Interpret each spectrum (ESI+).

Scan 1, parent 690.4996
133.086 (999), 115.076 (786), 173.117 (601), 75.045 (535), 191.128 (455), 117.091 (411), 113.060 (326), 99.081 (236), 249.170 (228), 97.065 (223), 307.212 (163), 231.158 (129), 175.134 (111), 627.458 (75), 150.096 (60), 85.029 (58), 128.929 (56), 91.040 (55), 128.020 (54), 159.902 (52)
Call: Ion C33H72NO13+, likely [M+NH4]+ of C33H68O13; structure open. (p = 0.83). It comes off at 8.3 min.
Peaks:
  75.045 C3H7O2+
  85.029 C4H5O2+
  91.040 C3H7O3+
  97.065 C6H9O+
  99.081 C6H11O+
  113.060 C6H9O2+
  115.076 C6H11O2+
  117.091 C6H13O2+
  133.086 C6H13O3+
  173.117 C9H17O3+
  175.134 C9H19O3+
  191.128 C9H19O4+
  249.170 C12H25O5+
  307.212 C15H31O6+

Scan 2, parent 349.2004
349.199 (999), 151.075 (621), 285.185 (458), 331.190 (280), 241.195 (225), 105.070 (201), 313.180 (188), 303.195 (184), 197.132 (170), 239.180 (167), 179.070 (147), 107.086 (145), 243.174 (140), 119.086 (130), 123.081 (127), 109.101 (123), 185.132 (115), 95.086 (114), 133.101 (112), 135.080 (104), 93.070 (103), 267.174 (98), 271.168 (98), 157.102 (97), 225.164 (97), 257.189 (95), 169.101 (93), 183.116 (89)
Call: Precursor loses H2O to 331.190, 2 H2O to 313.180, CH2O2 to 303.195, CH2O2 + H2O to 285.185. Fragments with one fitting formula: 169.101 C13H13+, 157.102 C12H13+, 135.080 C9H11O+, 133.101 C10H13+, 123.081 C8H11O+, 119.086 C9H11+, 109.101 C8H13+, 107.086 C8H11+, 105.070 C8H9+, 93.070 C7H9+. No confident formula. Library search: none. It comes off at 8.2 min.

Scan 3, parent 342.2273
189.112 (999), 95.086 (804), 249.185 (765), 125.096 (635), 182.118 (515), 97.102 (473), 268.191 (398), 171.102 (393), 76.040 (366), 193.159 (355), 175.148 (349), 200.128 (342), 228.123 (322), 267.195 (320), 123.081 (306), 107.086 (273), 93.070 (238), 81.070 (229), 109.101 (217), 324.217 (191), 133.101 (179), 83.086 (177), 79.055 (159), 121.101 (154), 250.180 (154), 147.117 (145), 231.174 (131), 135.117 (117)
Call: Tentatively the lipid FA 16:2;O2 amide of glycine (C18H31NO5, [M+H]+). (p = 0.55). It comes off at 8.2 min.
Peaks:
  76.040 C2H6NO2+
  79.055 C6H7+
  81.070 C6H9+
  83.086 C6H11+
  93.070 C7H9+
  95.086 C7H11+
  97.102 C7H13+
  107.086 C8H11+
  109.101 C8H13+
  121.101 C9H13+
  123.081 C8H11O+
  125.096 C8H13O+
  133.101 C10H13+
  135.117 C10H15+
  147.117 C11H15+
  171.102 C9H15O3+
  175.148 C13H19+
  182.118 C10H16NO2+
  189.112 C9H17O4+
  193.159 C13H21O+
  200.128 C10H18NO3+
  228.123 C11H18NO4+
  231.174 C16H23O+
  249.185 C16H25O2+ (C2H7NO3 lost)
  250.180 C15H24NO2+ (C3H8O3 lost)
  267.195 C16H27O3+ (C2H5NO2 lost)
  268.191 C15H26NO3+ (C3H6O2 lost)
  324.217 C18H30NO4+ (H2O lost)

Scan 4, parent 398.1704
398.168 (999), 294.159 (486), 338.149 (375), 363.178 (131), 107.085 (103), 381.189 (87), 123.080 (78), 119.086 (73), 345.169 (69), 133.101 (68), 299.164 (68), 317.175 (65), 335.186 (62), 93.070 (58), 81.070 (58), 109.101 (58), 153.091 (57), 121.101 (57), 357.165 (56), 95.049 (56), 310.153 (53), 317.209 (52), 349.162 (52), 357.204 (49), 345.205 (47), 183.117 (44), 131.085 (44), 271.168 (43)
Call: Precursor loses C2H4O2 to 338.149. Fragments with one fitting formula: 133.101 C10H13+, 131.085 C10H11+, 123.080 C8H11O+, 121.101 C9H13+, 119.086 C9H11+, 109.101 C8H13+, 107.085 C8H11+, 95.049 C6H7O+, 93.070 C7H9+, 81.070 C6H9+. No confident formula. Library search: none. It comes off at 8.3 min.

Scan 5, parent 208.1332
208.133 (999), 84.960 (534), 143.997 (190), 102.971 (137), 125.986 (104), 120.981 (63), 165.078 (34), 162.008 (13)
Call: Best ion formula, uncertain: C12H18NO2+. This spectrum alone may not be enough to confirm it. It comes off at 8.2 min.

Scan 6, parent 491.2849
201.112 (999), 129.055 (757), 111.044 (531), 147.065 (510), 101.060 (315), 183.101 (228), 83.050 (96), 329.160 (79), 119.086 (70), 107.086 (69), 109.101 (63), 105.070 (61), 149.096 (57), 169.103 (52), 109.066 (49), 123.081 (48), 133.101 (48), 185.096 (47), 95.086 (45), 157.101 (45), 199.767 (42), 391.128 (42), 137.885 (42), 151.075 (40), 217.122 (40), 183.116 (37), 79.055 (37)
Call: Likely O=C(CCCCC(=O)OCCCCOC(=O)CCCCC(=O)OCCCCO)OCCCCO (C24H42O10, [M+H]+). Likely class: Carboxylic acids and derivatives. (p = 0.70). It comes off at 8.1 min.
Possible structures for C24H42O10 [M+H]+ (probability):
  O=C(CCCCC(=O)OCCCCOC(=O)CCCCC(=O)OCCCCO)OCCCCO 70%
  not listed 30%
Peaks:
  83.050 C5H7O+
  95.086 C7H11+
  101.060 C5H9O2+
  105.070 C8H9+
  107.086 C8H11+
  109.066 C7H9O+
  109.101 C8H13+
  111.044 C6H7O2+
  119.086 C9H11+
  123.081 C8H11O+
  129.055 C6H9O3+
  133.101 C10H13+
  147.065 C6H11O4+
  149.096 C10H13O+
  151.075 C9H11O2+
  157.101 C12H13+
  183.101 C10H15O3+
  185.096 C13H13O+
  201.112 C10H17O4+ from *C(=O)CCCCC(=O)OCCCCO
  329.160 C16H25O7+

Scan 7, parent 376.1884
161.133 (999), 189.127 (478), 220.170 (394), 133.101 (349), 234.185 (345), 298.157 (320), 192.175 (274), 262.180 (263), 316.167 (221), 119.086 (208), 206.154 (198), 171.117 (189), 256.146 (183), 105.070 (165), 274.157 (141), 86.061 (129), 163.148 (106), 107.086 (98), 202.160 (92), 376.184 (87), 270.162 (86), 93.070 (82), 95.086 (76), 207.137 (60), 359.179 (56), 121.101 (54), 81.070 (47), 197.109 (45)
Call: Precursor loses C2H4O2 to 316.167. Fragments with one fitting formula: 171.117 C13H15+, 163.148 C12H19+, 161.133 C12H17+, 133.101 C10H13+, 121.101 C9H13+, 119.086 C9H11+, 107.086 C8H11+, 105.070 C8H9+, 95.086 C7H11+, 93.070 C7H9+, 86.061 C4H8NO+. No confident formula. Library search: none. It comes off at 8.3 min.

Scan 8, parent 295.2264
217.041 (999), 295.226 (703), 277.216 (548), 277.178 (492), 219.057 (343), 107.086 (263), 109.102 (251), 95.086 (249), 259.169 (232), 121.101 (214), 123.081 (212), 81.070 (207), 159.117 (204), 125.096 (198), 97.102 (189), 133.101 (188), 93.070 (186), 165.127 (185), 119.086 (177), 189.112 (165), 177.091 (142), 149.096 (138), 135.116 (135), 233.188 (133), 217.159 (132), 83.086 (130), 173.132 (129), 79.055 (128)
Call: Ion formula C18H31O3+; adduct and structure open. (p = 1.00). It comes off at 8.2 min.
Peaks:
  79.055 C6H7+
  81.070 C6H9+
  83.086 C6H11+
  93.070 C7H9+
  95.086 C7H11+
  97.102 C7H13+
  107.086 C8H11+
  109.102 C8H13+
  119.086 C9H11+
  121.101 C9H13+
  123.081 C8H11O+
  125.096 C8H13O+
  133.101 C10H13+
  135.116 C10H15+
  149.096 C10H13O+
  159.117 C12H15+
  165.127 C11H17O+
  217.159 C15H21O+ (C3H10O2 lost)
  277.216 C18H29O2+ (H2O lost)
  295.226 C18H31O3+ precursor

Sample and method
Source given for the study: environmental samples
MS platform: Q Exactive
Sample metadata: method: C18 reverse phase, Q Exactive; depth (m): 10; material: seawater dissolved organic matter; setting: reef; extract: solid phase extraction (PPL), methanol elution
Data set: DOM samples from Aruba 2019
Keywords: dissolved organic matter
Repository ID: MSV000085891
